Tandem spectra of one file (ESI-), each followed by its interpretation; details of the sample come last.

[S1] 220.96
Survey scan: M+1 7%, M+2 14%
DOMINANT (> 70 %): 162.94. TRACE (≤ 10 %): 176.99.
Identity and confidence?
Ion formula probably C8H5Cl2O3-. What was isolated is the M+2 isotope of that ion. RT 35.9 min. Energy setting: 35.

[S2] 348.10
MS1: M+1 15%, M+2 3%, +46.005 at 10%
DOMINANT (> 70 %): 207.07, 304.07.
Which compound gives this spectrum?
Ion formula probably C16H18N3O4S-. This scan alone may not settle the call. RT 35.9 min. Energy setting: 35.

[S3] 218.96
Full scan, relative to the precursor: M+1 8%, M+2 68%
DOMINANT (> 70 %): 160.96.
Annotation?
Ion formula probably C8H5Cl2O3-. RT 35.9 min. Energy setting: 35.

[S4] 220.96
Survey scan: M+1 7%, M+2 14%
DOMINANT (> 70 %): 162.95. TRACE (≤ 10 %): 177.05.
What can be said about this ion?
Ion formula C8H5Cl2O3-; adduct and structure open. What was isolated is the M+2 isotope of that ion. RT 35.9 min. Energy setting: 35.

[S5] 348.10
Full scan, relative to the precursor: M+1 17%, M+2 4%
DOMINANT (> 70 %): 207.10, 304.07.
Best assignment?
Tentatively Ampicillin, CC1(C)SC2C(NC(=O)C(N)c3ccccc3)C(=O)N2C1C(=O)O or a related isomer (C16H19N3O4S, [M-H]-). This scan alone may not settle the call. (p = 0.56). RT 35.9 min. Energy setting: 35.
Chance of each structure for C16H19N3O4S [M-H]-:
- 0.56 Ampicillin, CC1(C)SC2C(NC(=O)C(N)c3ccccc3)C(=O)N2C1C(=O)O
- 0.06 CC1(C)SC2CN(NC(=O)Cc3ccccc3)C(=O)N2C1C(=O)O
- 0.06 Penicillin T, CC1(C)SC2C(NC(=O)Cc3ccc(N)cc3)C(=O)N2C1C(=O)O
- 0.04 cephradine, CC1=C(C(=O)O)N2C(=O)C(NC(=O)C(N)C3=CCC=CC3)C2SC1
- 0.28 none of these

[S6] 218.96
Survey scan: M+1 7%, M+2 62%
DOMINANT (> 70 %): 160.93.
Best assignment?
Ion formula C8H5Cl2O3-; adduct and structure open. This scan alone may not settle the call. RT 35.9 min. Energy setting: 35.

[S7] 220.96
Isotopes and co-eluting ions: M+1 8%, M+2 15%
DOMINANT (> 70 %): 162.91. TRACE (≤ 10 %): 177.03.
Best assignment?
Ion formula probably C8H5Cl2O3-. What was isolated is the M+2 isotope of that ion. RT 36.0 min. Energy setting: 35.

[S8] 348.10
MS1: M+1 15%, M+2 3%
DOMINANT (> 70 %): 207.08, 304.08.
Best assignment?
Tentatively Ampicillin, CC1(C)SC2C(NC(=O)C(N)c3ccccc3)C(=O)N2C1C(=O)O or a related isomer (C16H19N3O4S, [M-H]-). This scan alone may not settle the call. (p = 0.56). RT 36.0 min. Energy setting: 35.
Chance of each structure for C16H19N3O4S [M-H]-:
- 0.56 Ampicillin, CC1(C)SC2C(NC(=O)C(N)c3ccccc3)C(=O)N2C1C(=O)O
- 0.06 CC1(C)SC2CN(NC(=O)Cc3ccccc3)C(=O)N2C1C(=O)O
- 0.06 Penicillin T, CC1(C)SC2C(NC(=O)Cc3ccc(N)cc3)C(=O)N2C1C(=O)O
- 0.04 cephradine, CC1=C(C(=O)O)N2C(=O)C(NC(=O)C(N)C3=CCC=CC3)C2SC1
- 0.28 none of these

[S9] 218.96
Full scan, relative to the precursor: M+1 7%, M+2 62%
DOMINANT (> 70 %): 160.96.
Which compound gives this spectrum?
Ion formula C8H5Cl2O3-; adduct and structure open. RT 36.0 min. Energy setting: 35.

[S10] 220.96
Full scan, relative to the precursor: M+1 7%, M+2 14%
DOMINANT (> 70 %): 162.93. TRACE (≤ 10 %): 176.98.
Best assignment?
Ion formula probably C8H5Cl2O3-. What was isolated is the M+2 isotope of that ion. RT 36.0 min. Energy setting: 35.

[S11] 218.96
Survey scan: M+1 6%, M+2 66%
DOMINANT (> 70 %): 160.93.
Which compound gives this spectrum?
Ion formula C8H5Cl2O3-; adduct and structure open. This scan alone may not settle the call. RT 36.0 min. Energy setting: 35.

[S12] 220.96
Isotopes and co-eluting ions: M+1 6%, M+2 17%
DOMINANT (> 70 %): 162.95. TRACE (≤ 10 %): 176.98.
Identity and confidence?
Ion formula C8H5Cl2O3-; adduct and structure open. What was isolated is the M+2 isotope of that ion. RT 36.0 min. Energy setting: 35.

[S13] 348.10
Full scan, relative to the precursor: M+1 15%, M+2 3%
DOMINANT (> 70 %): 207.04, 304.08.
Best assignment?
Ion formula probably C16H18N3O4S-. This scan alone may not settle the call. RT 36.0 min. Energy setting: 35.

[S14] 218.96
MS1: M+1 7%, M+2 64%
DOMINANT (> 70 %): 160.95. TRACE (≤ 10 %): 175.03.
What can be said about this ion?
Ion formula probably C8H5Cl2O3-. RT 36.0 min. Energy setting: 35.

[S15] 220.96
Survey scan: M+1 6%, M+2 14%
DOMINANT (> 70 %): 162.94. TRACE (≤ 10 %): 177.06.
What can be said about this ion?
Ion formula probably C8H5Cl2O3-. What was isolated is the M+2 isotope of that ion. RT 36.0 min. Energy setting: 35.

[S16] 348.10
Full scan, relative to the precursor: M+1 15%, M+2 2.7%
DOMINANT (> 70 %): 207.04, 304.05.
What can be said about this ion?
Tentatively Ampicillin, CC1(C)SC2C(NC(=O)C(N)c3ccccc3)C(=O)N2C1C(=O)O or a related isomer (C16H19N3O4S, [M-H]-). This scan alone may not settle the call. (p = 0.56). RT 36.1 min. Energy setting: 35.
Chance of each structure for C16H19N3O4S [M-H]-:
- 0.56 Ampicillin, CC1(C)SC2C(NC(=O)C(N)c3ccccc3)C(=O)N2C1C(=O)O
- 0.06 CC1(C)SC2CN(NC(=O)Cc3ccccc3)C(=O)N2C1C(=O)O
- 0.06 Penicillin T, CC1(C)SC2C(NC(=O)Cc3ccc(N)cc3)C(=O)N2C1C(=O)O
- 0.04 cephradine, CC1=C(C(=O)O)N2C(=O)C(NC(=O)C(N)C3=CCC=CC3)C2SC1
- 0.28 none of these

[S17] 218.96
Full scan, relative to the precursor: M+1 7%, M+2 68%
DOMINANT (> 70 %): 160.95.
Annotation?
Ion formula probably C8H5Cl2O3-. This scan alone may not settle the call. RT 36.1 min. Energy setting: 35.

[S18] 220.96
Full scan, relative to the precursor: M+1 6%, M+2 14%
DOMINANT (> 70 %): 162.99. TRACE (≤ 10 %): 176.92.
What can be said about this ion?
Ion formula probably C8H5Cl2O3-. What was isolated is the M+2 isotope of that ion. RT 36.1 min. Energy setting: 35.

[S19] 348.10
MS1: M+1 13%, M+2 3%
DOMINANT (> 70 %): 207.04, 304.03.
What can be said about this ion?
Tentatively Ampicillin, CC1(C)SC2C(NC(=O)C(N)c3ccccc3)C(=O)N2C1C(=O)O or a related isomer (C16H19N3O4S, [M-H]-). This scan alone may not settle the call. (p = 0.56). RT 36.1 min. Energy setting: 35.
Chance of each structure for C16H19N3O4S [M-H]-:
- 0.56 Ampicillin, CC1(C)SC2C(NC(=O)C(N)c3ccccc3)C(=O)N2C1C(=O)O
- 0.06 CC1(C)SC2CN(NC(=O)Cc3ccccc3)C(=O)N2C1C(=O)O
- 0.06 Penicillin T, CC1(C)SC2C(NC(=O)Cc3ccc(N)cc3)C(=O)N2C1C(=O)O
- 0.04 cephradine, CC1=C(C(=O)O)N2C(=O)C(NC(=O)C(N)C3=CCC=CC3)C2SC1
- 0.28 none of these

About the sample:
Listed for the study as a whole: Jatropha curcas, blank sample
Instrument: LTQ-Orbitrap XL (Thermo Fisher Scientific)
Sample: dev stage: stage 4; tissue: fruit; isolate: KDRI2022_SE15_JC0004
Study: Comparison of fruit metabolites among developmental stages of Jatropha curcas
